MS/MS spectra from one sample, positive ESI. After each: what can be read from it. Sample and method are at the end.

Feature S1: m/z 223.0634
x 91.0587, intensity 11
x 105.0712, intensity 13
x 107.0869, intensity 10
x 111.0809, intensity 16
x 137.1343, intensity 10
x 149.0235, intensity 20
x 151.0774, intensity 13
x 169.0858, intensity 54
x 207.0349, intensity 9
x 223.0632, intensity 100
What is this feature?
By mass alone: 111.0809 C7H11O+. RT = 4 s

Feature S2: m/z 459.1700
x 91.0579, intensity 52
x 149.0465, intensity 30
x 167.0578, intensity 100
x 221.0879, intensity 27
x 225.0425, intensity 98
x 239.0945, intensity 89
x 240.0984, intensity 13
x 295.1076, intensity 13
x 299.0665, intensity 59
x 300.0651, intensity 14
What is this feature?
Reads as siloxane background ion. (p = 0.95). RT = 7 s

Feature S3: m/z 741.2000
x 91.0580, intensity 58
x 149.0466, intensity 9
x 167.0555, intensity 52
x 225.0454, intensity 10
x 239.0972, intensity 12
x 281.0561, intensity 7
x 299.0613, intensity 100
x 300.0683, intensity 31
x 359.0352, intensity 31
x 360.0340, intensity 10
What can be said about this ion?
Reads as siloxane background ion. (p = 0.95). RT = 7 s

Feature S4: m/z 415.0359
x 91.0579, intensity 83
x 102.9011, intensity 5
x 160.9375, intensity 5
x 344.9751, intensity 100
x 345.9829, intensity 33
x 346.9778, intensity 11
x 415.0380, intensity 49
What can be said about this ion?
Formula candidates: C16H16ClN2O7S+ 0.13. RT = 8 s

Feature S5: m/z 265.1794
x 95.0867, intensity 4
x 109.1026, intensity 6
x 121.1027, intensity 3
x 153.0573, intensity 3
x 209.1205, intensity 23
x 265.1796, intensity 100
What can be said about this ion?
Tentative composition C16H25O3+. This spectrum alone may not be enough to confirm it. RT = 8 s

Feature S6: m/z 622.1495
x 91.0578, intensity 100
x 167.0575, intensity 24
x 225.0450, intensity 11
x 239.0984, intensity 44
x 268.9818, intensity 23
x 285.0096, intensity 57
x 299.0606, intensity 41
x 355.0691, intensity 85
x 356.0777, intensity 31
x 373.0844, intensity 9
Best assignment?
Reads as siloxane background ion. (p = 0.95). RT = 13 s

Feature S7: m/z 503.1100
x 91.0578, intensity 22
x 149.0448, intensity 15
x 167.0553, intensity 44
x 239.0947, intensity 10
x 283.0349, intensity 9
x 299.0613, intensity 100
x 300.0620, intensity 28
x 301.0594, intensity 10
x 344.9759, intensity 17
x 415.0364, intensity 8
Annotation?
Reads as siloxane background ion. (p = 0.95). RT = 15 s

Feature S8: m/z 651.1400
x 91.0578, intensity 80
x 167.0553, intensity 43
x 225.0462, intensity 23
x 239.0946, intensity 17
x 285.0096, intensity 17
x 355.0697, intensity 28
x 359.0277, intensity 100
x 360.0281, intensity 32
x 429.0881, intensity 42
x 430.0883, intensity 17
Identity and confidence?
Reads as siloxane background ion. (p = 0.95). RT = 17 s

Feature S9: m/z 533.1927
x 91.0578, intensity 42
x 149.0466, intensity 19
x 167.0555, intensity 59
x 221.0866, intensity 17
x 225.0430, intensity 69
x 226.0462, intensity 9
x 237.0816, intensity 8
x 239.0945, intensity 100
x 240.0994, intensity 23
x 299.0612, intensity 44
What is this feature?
Reads as siloxane background ion. (p = 0.95). RT = 19 s

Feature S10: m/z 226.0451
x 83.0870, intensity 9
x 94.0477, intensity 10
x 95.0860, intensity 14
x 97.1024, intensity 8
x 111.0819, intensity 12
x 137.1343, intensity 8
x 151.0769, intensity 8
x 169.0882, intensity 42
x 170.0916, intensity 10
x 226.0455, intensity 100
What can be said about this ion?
Unassigned. RT = 25 s

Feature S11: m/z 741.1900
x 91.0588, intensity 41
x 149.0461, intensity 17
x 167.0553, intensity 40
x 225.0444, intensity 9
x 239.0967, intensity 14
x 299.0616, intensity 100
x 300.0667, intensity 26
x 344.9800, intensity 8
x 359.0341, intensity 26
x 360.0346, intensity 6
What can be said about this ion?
Reads as siloxane background ion. (p = 0.95). RT = 25 s

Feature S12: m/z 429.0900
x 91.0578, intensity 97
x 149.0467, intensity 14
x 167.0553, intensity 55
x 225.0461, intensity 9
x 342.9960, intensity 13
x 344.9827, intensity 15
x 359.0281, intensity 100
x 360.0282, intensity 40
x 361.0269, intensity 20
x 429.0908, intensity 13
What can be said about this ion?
Reads as siloxane background ion. (p = 0.95). RT = 28 s

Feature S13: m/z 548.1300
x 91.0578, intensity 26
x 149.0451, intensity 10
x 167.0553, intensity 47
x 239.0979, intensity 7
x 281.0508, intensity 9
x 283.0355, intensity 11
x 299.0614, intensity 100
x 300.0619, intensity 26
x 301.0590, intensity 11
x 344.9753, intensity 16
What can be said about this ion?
Reads as siloxane background ion. (p = 0.95). RT = 29 s

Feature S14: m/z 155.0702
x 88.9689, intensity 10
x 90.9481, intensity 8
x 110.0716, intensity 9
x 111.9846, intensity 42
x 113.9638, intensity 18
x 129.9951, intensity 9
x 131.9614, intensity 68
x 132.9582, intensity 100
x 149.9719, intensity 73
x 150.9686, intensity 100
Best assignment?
Tentative composition C8H11O3+. Some main peaks are unassigned, so the spectrum may be mixed. RT = 30 s

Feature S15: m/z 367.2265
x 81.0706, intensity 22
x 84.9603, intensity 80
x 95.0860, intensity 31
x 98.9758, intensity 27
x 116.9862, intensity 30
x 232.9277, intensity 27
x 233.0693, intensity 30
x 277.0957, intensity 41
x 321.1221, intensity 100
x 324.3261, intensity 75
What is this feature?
Reads as siloxane background ion. This scan alone may not settle the call. (p = 0.93). RT = 30 s

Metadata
Instrument: Q Exactive
Run type: blank
Data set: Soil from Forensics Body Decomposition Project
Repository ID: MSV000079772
